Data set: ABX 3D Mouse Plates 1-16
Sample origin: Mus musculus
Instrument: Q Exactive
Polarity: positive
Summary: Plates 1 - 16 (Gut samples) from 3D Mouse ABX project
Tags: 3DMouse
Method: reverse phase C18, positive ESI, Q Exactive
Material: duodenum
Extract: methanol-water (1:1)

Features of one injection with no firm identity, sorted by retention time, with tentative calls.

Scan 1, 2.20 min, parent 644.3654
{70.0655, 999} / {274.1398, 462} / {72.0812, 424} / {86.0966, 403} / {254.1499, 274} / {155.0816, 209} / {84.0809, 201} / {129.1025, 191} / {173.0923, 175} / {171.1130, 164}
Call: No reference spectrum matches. Ranked ion formulas (unconfirmed): C33H50N5O8+ 0.14. By mass alone: 173.0923 C7H13N2O3+, 171.1130 C8H15N2O2+, 155.0816 C7H11N2O2+, 86.0966 C5H12N+, 84.0809 C5H10N+, 72.0812 C4H10N+, 70.0655 C4H8N+. Often a marker: 86.0966 (leucine or isoleucine immonium), 84.0809 (lysine or pipecolate immonium), 70.0655 (proline immonium); isomers are possible.

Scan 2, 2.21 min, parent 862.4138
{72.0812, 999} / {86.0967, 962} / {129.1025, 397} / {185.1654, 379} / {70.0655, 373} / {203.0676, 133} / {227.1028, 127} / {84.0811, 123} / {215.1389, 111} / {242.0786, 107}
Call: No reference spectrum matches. Formula: undetermined. By mass alone: 86.0967 C5H12N+, 84.0811 C5H10N+, 72.0812 C4H10N+, 70.0655 C4H8N+. Often a marker: 86.0967 (leucine or isoleucine immonium), 70.0655 (proline immonium); isomers are possible.

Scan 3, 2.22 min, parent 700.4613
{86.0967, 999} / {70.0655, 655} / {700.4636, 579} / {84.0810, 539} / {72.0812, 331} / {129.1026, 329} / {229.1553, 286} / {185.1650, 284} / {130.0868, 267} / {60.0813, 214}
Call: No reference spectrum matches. Formula: undetermined. By mass alone: 130.0868 C6H12NO2+, 86.0967 C5H12N+, 84.0810 C5H10N+, 72.0812 C4H10N+, 70.0655 C4H8N+, 60.0813 C3H10N+. Often a marker: 84.0810 (lysine or pipecolate immonium), 70.0655 (proline immonium); isomers are possible.

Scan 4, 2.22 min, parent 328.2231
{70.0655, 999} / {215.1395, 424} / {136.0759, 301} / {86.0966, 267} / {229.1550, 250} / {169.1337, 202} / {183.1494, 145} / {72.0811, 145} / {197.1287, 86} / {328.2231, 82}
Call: Tentatively Ile-Pro-Val, CCC(C)C(N)C(=O)N1CCCC1C(=O)NC(C(=O)O)C(C)C or a related isomer (C16H29N3O4, [M+H]+). Estimated probability 0.52.
Peak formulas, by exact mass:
70.0655 C4H8N+
72.0811 C4H10N+
86.0966 C5H12N+
136.0759 C8H10NO+
169.1337 C9H17N2O+
183.1494 C10H19N2O+
197.1287 C10H17N2O2+
215.1395 C10H19N2O3+
229.1550 C11H21N2O3+
328.2231 C16H30N3O4+ precursor

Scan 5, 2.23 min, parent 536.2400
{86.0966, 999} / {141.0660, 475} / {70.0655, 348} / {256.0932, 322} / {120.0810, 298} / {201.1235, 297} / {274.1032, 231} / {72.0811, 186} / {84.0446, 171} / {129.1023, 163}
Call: Ion C21H38N5O9S+, likely [M+H]+ of C21H37N5O9S; structure open. Estimated probability 0.82.
Peak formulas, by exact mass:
70.0655 C4H8N+
72.0811 C4H10N+
84.0446 C4H6NO+
86.0966 C5H12N+
120.0810 C8H10N+
141.0660 C6H9N2O2+
201.1235 C9H17N2O3+
256.0932 C10H14N3O5+
274.1032 C10H16N3O6+
Structure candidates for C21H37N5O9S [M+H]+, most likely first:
CCC(C)C(NC(=O)C(CC(=O)O)NC(=O)C(NC(=O)CN)C(C)O)C(=O)NC(CCSC)C(=O)O (in silico) (0.16)
other (0.84)

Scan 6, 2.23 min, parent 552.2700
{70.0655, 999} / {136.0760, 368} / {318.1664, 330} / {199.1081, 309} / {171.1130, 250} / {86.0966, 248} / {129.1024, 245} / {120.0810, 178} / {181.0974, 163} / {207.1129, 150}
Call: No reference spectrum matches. Ranked ion formulas (unconfirmed): C30H38N3O7+ 0.29. By mass alone: 171.1130 C8H15N2O2+, 136.0760 C8H10NO+, 120.0810 C8H10N+, 86.0966 C5H12N+, 70.0655 C4H8N+. Often a marker: 136.0760 (tyrosine immonium), 120.0810 (phenylalanine immonium), 86.0966 (leucine or isoleucine immonium); isomers are possible.

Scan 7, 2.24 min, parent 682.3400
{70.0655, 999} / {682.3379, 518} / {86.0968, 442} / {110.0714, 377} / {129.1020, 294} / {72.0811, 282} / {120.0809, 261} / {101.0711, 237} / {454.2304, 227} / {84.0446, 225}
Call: Ion formula probably C28H49N7NaO11+. Another ion of the same compound would help confirm this. Estimated probability 0.67.
Peak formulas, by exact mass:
70.0655 C4H8N+
72.0811 C4H10N+
84.0446 C4H6NO+
86.0968 C5H12N+
101.0711 C4H9N2O+
110.0714 C5H8N3+
120.0809 C8H10N+
682.3379 C28H49N7NaO11+ precursor

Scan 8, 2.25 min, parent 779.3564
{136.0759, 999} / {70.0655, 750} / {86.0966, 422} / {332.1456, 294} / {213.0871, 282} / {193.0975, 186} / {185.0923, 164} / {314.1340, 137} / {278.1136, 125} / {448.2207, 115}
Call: Ion C34H51N8O13+, likely [M+H]+ of C34H50N8O13; structure open. Likely class: Polypeptides. Estimated probability 0.79.
Peak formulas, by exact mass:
70.0655 C4H8N+
86.0966 C5H12N+
136.0759 C8H10NO+
185.0923 C8H13N2O3+
193.0975 C10H13N2O2+
213.0871 C9H13N2O4+
278.1136 C13H16N3O4+
314.1340 C13H20N3O6+

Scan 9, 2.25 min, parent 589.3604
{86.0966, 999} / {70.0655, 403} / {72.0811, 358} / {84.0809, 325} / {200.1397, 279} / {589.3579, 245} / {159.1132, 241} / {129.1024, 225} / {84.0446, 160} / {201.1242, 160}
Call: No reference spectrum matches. Ranked ion formulas (unconfirmed): C31H49N4O7+ 0.09. By mass alone: 159.1132 C7H15N2O2+, 86.0966 C5H12N+, 84.0809 C5H10N+, 84.0446 C4H6NO+, 72.0811 C4H10N+, 70.0655 C4H8N+. Often a marker: 86.0966 (leucine or isoleucine immonium), 84.0809 (lysine or pipecolate immonium), 84.0446 (glutamate or glutamine fragment); isomers are possible.

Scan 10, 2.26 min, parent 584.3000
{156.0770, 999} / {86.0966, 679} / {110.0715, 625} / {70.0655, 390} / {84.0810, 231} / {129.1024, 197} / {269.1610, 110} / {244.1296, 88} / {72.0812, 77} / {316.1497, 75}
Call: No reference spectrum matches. Formula: undetermined. By mass alone: 156.0770 C6H10N3O2+, 110.0715 C5H8N3+, 86.0966 C5H12N+, 84.0810 C5H10N+, 72.0812 C4H10N+, 70.0655 C4H8N+. Often a marker: 110.0715 (histidine immonium), 86.0966 (leucine or isoleucine immonium), 84.0810 (lysine or pipecolate immonium); isomers are possible.

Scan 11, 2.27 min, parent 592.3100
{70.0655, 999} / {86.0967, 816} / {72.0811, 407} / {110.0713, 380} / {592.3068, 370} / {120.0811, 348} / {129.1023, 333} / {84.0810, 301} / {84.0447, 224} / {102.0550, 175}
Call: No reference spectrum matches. Formula: undetermined. By mass alone: 120.0811 C8H10N+, 110.0713 C5H8N3+, 102.0550 C4H8NO2+, 86.0967 C5H12N+, 84.0810 C5H10N+, 84.0447 C4H6NO+, 72.0811 C4H10N+, 70.0655 C4H8N+. Often a marker: 120.0811 (phenylalanine immonium), 110.0713 (histidine immonium), 86.0967 (leucine or isoleucine immonium); isomers are possible.

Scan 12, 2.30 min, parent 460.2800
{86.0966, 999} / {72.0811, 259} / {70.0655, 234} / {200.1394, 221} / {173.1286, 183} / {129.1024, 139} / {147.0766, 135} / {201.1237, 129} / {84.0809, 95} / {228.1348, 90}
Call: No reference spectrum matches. Ranked ion formulas (unconfirmed): C25H38N3O5+ 0.55. The first would be C25H37N3O5 as [M+H]+. If C25H38N3O5+: fragment formulas: 228.1348 C10H18N3O3+, 201.1237 C9H17N2O3+, 200.1394 C9H18N3O2+, 173.1286 C8H17N2O2+, 147.0766 C5H11N2O3+, 86.0966 C5H12N+, 84.0809 C5H10N+, 72.0811 C4H10N+, 70.0655 C4H8N+.

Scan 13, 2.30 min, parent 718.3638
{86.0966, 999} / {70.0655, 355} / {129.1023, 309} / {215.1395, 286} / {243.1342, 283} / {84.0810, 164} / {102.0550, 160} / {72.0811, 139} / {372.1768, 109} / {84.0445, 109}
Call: Ion formula probably C30H52N7O13+. Estimated probability 0.65.
Peak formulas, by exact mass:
70.0655 C4H8N+
72.0811 C4H10N+
84.0445 C4H6NO+
84.0810 C5H10N+
86.0966 C5H12N+
102.0550 C4H8NO2+
215.1395 C10H19N2O3+
243.1342 C11H19N2O4+

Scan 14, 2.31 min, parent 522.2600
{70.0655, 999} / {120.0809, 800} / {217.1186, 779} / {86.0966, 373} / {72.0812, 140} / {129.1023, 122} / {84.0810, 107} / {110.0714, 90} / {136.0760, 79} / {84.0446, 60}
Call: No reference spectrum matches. Ranked ion formulas (unconfirmed): C29H36N3O6+ 0.31. By mass alone: 136.0760 C8H10NO+, 120.0809 C8H10N+, 110.0714 C5H8N3+, 86.0966 C5H12N+, 84.0810 C5H10N+, 84.0446 C4H6NO+, 72.0812 C4H10N+, 70.0655 C4H8N+. Often a marker: 120.0809 (phenylalanine immonium), 86.0966 (leucine or isoleucine immonium), 70.0655 (proline immonium); isomers are possible.

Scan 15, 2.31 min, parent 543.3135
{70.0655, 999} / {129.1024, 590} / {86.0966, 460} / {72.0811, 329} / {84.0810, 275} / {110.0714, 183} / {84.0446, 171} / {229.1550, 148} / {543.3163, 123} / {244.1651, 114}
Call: Ion C24H43N6O8+, likely [M+H]+ of C24H42N6O8; structure open. Estimated probability 0.81.
Peak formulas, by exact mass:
70.0655 C4H8N+
72.0811 C4H10N+
84.0446 C4H6NO+
84.0810 C5H10N+
86.0966 C5H12N+
110.0714 C5H8N3+
229.1550 C11H21N2O3+
244.1651 C11H22N3O3+
543.3163 C24H43N6O8+ precursor

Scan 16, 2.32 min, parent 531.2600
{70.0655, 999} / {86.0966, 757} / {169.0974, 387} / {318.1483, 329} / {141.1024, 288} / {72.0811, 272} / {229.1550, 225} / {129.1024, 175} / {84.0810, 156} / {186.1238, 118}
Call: Ion formula probably C22H39N6O7S+. Estimated probability 0.70.
Peak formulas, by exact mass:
70.0655 C4H8N+
72.0811 C4H10N+
84.0810 C5H10N+
86.0966 C5H12N+
141.1024 C7H13N2O+
169.0974 C8H13N2O2+
186.1238 C8H16N3O2+
229.1550 C11H21N2O3+
Structure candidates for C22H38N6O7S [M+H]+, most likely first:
CSCCC(NC(=O)C(C)NC(=O)C1CCCN1C(=O)C(NC(=O)C(N)CC(N)=O)C(C)C)C(=O)O (in silico) (0.17)
other (0.83)

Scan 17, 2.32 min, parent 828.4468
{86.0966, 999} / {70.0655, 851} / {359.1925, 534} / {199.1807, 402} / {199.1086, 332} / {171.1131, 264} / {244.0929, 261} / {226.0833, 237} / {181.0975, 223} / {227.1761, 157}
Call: Ion C36H62N9O13+, likely [M+H]+ of C36H61N9O13; structure open. Likely class: Polypeptides. Estimated probability 0.71.
Peak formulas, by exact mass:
70.0655 C4H8N+
86.0966 C5H12N+
171.1131 C8H15N2O2+
181.0975 C9H13N2O2+
199.1086 C9H15N2O3+
199.1807 C11H23N2O+
227.1761 C12H23N2O2+
244.0929 C9H14N3O5+

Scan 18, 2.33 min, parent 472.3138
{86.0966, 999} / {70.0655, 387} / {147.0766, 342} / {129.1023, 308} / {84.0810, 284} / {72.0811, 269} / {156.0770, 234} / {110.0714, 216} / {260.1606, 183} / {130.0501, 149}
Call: Ion C22H42N5O6+, likely [M+H]+ of C22H41N5O6; structure open. This scan alone may not settle the call. Estimated probability 0.90.
Peak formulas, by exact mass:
70.0655 C4H8N+
72.0811 C4H10N+
84.0810 C5H10N+
86.0966 C5H12N+
110.0714 C5H8N3+
130.0501 C5H8NO3+
147.0766 C5H11N2O3+
156.0770 C6H10N3O2+
260.1606 C11H22N3O4+

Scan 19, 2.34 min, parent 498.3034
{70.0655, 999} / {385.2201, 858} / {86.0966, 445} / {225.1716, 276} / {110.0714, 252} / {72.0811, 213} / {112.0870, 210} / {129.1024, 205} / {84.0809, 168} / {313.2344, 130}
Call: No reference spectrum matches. Formula: undetermined. By mass alone: 112.0870 C5H10N3+, 110.0714 C5H8N3+, 86.0966 C5H12N+, 84.0809 C5H10N+, 72.0811 C4H10N+, 70.0655 C4H8N+. Often a marker: 110.0714 (histidine immonium), 86.0966 (leucine or isoleucine immonium), 84.0809 (lysine or pipecolate immonium); isomers are possible.

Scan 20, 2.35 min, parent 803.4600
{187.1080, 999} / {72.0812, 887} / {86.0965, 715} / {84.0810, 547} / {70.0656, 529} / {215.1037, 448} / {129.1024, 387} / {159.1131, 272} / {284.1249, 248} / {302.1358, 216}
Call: Ion formula probably C34H63N10O12+. Another ion of the same compound would help confirm this. Estimated probability 0.73.
Peak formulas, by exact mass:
70.0656 C4H8N+
72.0812 C4H10N+
84.0810 C5H10N+
86.0965 C5H12N+
159.1131 C7H15N2O2+
187.1080 C8H15N2O3+

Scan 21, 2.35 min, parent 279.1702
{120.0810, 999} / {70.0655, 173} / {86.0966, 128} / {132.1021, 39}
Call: Tentatively H-Leu-Phe-OH, CC(C)CC(N)C(=O)NC(Cc1ccccc1)C(=O)O or a related isomer (C15H22N2O3, [M+H]+). Likely class: Carboxylic acids and derivatives. Estimated probability 0.68.
Peak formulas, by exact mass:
70.0655 C4H8N+
86.0966 C5H12N+
120.0810 C8H10N+
Structure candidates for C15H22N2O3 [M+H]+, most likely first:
H-Leu-Phe-OH, CC(C)CC(N)C(=O)NC(Cc1ccccc1)C(=O)O (0.31)
Phenylalanylisoleucine, CCC(C)C(NC(=O)C(N)Cc1ccccc1)C(=O)O (0.11)
H-Ile-Phe, CCC(C)C(N)C(=O)NC(Cc1ccccc1)C(=O)O (0.08)
H-Phe-Leu-OH, CC(C)CC(NC(=O)C(N)Cc1ccccc1)C(=O)O (0.03)
other (0.47)

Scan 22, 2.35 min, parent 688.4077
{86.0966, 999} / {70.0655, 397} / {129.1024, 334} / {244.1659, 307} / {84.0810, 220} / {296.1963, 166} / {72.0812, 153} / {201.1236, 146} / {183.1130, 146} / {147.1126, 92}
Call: Ion formula probably C31H58N7O8S+. Estimated probability 0.71.
Peak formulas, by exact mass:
70.0655 C4H8N+
72.0812 C4H10N+
84.0810 C5H10N+
86.0966 C5H12N+
147.1126 C6H15N2O2+
183.1130 C9H15N2O2+
201.1236 C9H17N2O3+
244.1659 C11H22N3O3+
296.1963 C15H26N3O3+
Structure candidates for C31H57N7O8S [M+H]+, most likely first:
CCC(C)C(NC(=O)C(NC(=O)C(N)C(C)C)C(C)O)C(=O)NC(CCSC)C(=O)N1CCCC1C(=O)NC(CCCCN)C(=O)O (0.21)
other (0.79)

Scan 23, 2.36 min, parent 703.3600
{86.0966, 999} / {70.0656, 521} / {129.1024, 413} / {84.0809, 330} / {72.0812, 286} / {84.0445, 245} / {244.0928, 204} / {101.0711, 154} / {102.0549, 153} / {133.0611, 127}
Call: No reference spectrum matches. Formula: undetermined. By mass alone: 102.0549 C4H8NO2+, 101.0711 C4H9N2O+, 86.0966 C5H12N+, 84.0809 C5H10N+, 84.0445 C4H6NO+, 72.0812 C4H10N+, 70.0656 C4H8N+. Often a marker: 86.0966 (leucine or isoleucine immonium), 84.0809 (lysine or pipecolate immonium), 84.0445 (glutamate or glutamine fragment); isomers are possible.

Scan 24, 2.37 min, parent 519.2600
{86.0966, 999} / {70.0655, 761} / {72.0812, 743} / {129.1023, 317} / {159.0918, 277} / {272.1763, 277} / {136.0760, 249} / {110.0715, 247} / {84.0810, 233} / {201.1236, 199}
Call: Ion formula probably C21H39N6O7S+. Another ion of the same compound would help confirm this. Estimated probability 0.83.
Peak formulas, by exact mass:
70.0655 C4H8N+
72.0812 C4H10N+
84.0810 C5H10N+
86.0966 C5H12N+
110.0715 C5H8N3+
136.0760 C8H10NO+
159.0918 C10H11N2+
201.1236 C9H17N2O3+
272.1763 C16H22N3O+

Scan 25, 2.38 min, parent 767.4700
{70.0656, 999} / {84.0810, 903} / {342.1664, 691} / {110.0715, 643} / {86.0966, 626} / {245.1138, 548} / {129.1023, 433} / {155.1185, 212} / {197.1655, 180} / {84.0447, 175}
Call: Ion C36H63N8O10+, likely [M+H]+ of C36H62N8O10; structure open. Estimated probability 0.76.
Peak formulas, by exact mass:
70.0656 C4H8N+
84.0447 C4H6NO+
84.0810 C5H10N+
86.0966 C5H12N+
110.0715 C5H8N3+
155.1185 C8H15N2O+
197.1655 C11H21N2O+

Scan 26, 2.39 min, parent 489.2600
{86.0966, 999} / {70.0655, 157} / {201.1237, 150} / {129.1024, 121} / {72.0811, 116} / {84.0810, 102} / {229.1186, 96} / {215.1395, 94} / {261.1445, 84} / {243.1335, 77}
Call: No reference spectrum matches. Ranked ion formulas (unconfirmed): C26H37N2O7+ 0.27. By mass alone: 86.0966 C5H12N+, 84.0810 C5H10N+, 72.0811 C4H10N+, 70.0655 C4H8N+. Often a marker: 86.0966 (leucine or isoleucine immonium), 70.0655 (proline immonium); isomers are possible.

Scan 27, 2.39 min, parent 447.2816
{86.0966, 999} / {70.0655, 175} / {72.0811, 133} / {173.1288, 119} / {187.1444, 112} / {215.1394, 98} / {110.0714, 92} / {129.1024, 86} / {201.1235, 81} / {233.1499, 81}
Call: Ion C20H39N4O7+, likely [M+H]+ of C20H38N4O7; structure open. Estimated probability 0.85.
Peak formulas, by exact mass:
70.0655 C4H8N+
72.0811 C4H10N+
86.0966 C5H12N+
110.0714 C5H8N3+
173.1288 C8H17N2O2+
187.1444 C9H19N2O2+
201.1235 C9H17N2O3+
215.1394 C10H19N2O3+
233.1499 C10H21N2O4+

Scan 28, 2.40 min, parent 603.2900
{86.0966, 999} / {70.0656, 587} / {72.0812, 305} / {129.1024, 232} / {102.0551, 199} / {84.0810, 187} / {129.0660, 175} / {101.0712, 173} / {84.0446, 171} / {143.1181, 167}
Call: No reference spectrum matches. Ranked ion formulas (unconfirmed): C31H43N2O10+ 0.11. By mass alone: 143.1181 C7H15N2O+, 129.0660 C5H9N2O2+, 102.0551 C4H8NO2+, 101.0712 C4H9N2O+, 86.0966 C5H12N+, 84.0810 C5H10N+, 84.0446 C4H6NO+, 72.0812 C4H10N+, 70.0656 C4H8N+. Often a marker: 86.0966 (leucine or isoleucine immonium), 84.0810 (lysine or pipecolate immonium), 84.0446 (glutamate or glutamine fragment); isomers are possible.

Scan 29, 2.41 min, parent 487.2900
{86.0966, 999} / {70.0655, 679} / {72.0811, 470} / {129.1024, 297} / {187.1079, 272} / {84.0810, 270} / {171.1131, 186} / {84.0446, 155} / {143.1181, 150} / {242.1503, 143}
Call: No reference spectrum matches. Formula: undetermined. By mass alone: 171.1131 C8H15N2O2+, 143.1181 C7H15N2O+, 86.0966 C5H12N+, 84.0810 C5H10N+, 84.0446 C4H6NO+, 72.0811 C4H10N+, 70.0655 C4H8N+. Often a marker: 86.0966 (leucine or isoleucine immonium), 84.0810 (lysine or pipecolate immonium), 84.0446 (glutamate or glutamine fragment); isomers are possible.

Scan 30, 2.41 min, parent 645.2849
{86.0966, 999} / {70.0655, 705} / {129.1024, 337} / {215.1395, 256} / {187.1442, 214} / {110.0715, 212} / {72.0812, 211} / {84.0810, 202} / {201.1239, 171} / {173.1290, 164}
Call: Ion C28H42N6NaO10+, likely [M+Na]+ of C28H42N6O10; structure open. Likely class: Polypeptides. Another ion of the same compound would help confirm this. Estimated probability 0.86.
Peak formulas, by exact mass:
70.0655 C4H8N+
72.0812 C4H10N+
84.0810 C5H10N+
86.0966 C5H12N+
110.0715 C5H8N3+
173.1290 C8H17N2O2+
187.1442 C9H19N2O2+
201.1239 C9H17N2O3+
215.1395 C10H19N2O3+

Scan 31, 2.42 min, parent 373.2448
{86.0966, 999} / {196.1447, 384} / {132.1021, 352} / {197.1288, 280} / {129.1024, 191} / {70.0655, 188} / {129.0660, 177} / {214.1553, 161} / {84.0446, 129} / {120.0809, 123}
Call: Tentatively Gln-Leu-Ile, CCC(C)C(NC(=O)C(CC(C)C)NC(=O)C(N)CCC(N)=O)C(=O)O or a related isomer (C17H32N4O5, [M+H]+). Estimated probability 0.52.
Peak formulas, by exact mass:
70.0655 C4H8N+
84.0446 C4H6NO+
86.0966 C5H12N+
120.0809 C8H10N+
129.0660 C5H9N2O2+
132.1021 C6H14NO2+
196.1447 C10H18N3O+
197.1288 C10H17N2O2+
214.1553 C10H20N3O2+
Structure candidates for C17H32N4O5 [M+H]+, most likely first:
Gln-Ile-Leu, CCC(C)C(NC(=O)C(N)CCC(N)=O)C(=O)NC(CC(C)C)C(=O)O (0.08)
Gln-Leu-Ile, CCC(C)C(NC(=O)C(CC(C)C)NC(=O)C(N)CCC(N)=O)C(=O)O (0.05)
Gln-Leu-Leu, CC(C)CC(NC(=O)C(CC(C)C)NC(=O)C(N)CCC(N)=O)C(=O)O (0.05)
other (0.82)

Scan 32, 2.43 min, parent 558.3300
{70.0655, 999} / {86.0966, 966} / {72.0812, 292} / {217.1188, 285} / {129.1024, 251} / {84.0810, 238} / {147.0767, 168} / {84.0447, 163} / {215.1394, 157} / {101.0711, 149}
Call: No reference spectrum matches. Formula: undetermined. By mass alone: 147.0767 C5H11N2O3+, 101.0711 C4H9N2O+, 86.0966 C5H12N+, 84.0810 C5H10N+, 84.0447 C4H6NO+, 72.0812 C4H10N+, 70.0655 C4H8N+. Often a marker: 86.0966 (leucine or isoleucine immonium), 84.0810 (lysine or pipecolate immonium), 84.0447 (glutamate or glutamine fragment); isomers are possible.

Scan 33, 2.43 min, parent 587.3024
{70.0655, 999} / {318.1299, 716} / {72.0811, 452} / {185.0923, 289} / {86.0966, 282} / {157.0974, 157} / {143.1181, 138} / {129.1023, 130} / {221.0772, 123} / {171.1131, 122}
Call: Ion C25H43N6O10+, likely [M+H]+ of C25H42N6O10; structure open. This scan alone may not settle the call. Estimated probability 0.86.
Peak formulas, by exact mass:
70.0655 C4H8N+
72.0811 C4H10N+
86.0966 C5H12N+
143.1181 C7H15N2O+
157.0974 C7H13N2O2+
171.1131 C8H15N2O2+
185.0923 C8H13N2O3+
221.0772 C7H13N2O6+
318.1299 C12H20N3O7+

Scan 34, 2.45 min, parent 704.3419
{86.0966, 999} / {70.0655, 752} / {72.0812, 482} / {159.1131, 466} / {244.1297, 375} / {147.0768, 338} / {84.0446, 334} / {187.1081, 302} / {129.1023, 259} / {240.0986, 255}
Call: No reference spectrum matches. Ranked ion formulas (unconfirmed): C32H54N3O12S+ 0.13. By mass alone: 159.1131 C7H15N2O2+, 147.0768 C5H11N2O3+, 86.0966 C5H12N+, 84.0446 C4H6NO+, 72.0812 C4H10N+, 70.0655 C4H8N+. Often a marker: 86.0966 (leucine or isoleucine immonium), 84.0446 (glutamate or glutamine fragment), 70.0655 (proline immonium); isomers are possible.
